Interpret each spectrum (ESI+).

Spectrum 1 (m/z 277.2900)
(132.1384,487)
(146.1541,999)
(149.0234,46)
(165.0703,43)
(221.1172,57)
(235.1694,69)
No confident formula. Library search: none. It comes off at 87.6 min.

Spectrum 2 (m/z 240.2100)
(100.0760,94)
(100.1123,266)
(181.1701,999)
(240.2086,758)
No confident formula. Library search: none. It comes off at 87.8 min.

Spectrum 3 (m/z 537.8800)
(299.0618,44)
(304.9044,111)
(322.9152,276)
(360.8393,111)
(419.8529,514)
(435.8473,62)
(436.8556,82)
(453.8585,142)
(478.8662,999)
Reads as inorganic or metal-containing ion. It comes off at 87.9 min.

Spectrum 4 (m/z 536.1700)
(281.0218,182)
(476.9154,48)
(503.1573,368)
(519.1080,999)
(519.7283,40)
Reads as siloxane background ion. A better scan would help confirm this. It comes off at 88.3 min.

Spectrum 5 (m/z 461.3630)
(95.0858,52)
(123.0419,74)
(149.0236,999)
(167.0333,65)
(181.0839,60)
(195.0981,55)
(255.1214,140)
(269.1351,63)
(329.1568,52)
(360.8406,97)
C29H49O4+; most likely C29H48O4 as [M+H]+. No structure assigned. A better scan would help confirm this. It comes off at 88.4 min.
Assigned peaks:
  95.0858 C7H11+
  149.0236 C8H5O3+
  167.0333 C8H7O4+

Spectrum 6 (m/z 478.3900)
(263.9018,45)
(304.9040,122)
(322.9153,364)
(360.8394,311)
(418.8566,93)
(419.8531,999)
Ion formula probably C29H52NO4+. A better scan would help confirm this. Much of the strong signal is not assigned to this ion. It comes off at 88.6 min.

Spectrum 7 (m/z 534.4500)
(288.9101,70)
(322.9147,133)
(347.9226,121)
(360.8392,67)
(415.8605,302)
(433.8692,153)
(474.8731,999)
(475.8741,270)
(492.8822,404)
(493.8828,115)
Ion formula probably C33H60NO4+. A better scan would help confirm this. It comes off at 88.6 min.

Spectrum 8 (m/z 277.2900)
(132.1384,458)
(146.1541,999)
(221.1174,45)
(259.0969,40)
No confident formula. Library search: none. It comes off at 88.7 min.

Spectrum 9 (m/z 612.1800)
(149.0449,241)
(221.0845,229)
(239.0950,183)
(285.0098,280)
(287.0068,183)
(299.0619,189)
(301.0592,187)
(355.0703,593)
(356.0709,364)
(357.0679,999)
[M+H]+ of C25H33N5O9S2; a weak lead is CCOC(=O)N1CCc2c(sc(NC(=O)c3ccc(S(=O)(=O)N(CCOC)CCOC)cc3)c2C(=O)NC(N)=O)C1 or something close to it. A better scan would help confirm this. It comes off at 88.8 min.
Assigned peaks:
  221.0845 C9H17O4S+
  239.0950 C9H19O5S+

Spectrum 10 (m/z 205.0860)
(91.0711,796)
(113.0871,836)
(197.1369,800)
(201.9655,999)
Ion formula probably C12H13O3+. It comes off at 88.9 min.

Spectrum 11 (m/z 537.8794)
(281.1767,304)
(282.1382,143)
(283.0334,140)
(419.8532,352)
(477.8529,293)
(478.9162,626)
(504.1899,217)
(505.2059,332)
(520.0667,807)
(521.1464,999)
Reads as inorganic or metal-containing ion. A better scan would help confirm this. It comes off at 89.0 min.

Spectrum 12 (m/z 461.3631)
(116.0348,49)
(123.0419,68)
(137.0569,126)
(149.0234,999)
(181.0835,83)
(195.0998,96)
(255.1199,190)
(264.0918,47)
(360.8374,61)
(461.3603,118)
C29H49O4+; most likely C29H48O4 as [M+H]+. No structure assigned. A better scan would help confirm this. It comes off at 89.5 min.
Assigned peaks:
  149.0234 C8H5O3+
  461.3603 precursor

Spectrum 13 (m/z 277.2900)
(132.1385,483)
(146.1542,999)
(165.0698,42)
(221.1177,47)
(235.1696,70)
No confident formula. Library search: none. It comes off at 89.8 min.

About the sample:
Species: Homo sapiens
Acquired on: LTQ Orbitrap Velos
Extract: MPLEx chloroform/methanol, lipid phase
Treatment: icMERS-CoV infection
Time: 48 h
Method: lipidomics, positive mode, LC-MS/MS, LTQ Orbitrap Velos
Material: primary human airway epithelial cells
Data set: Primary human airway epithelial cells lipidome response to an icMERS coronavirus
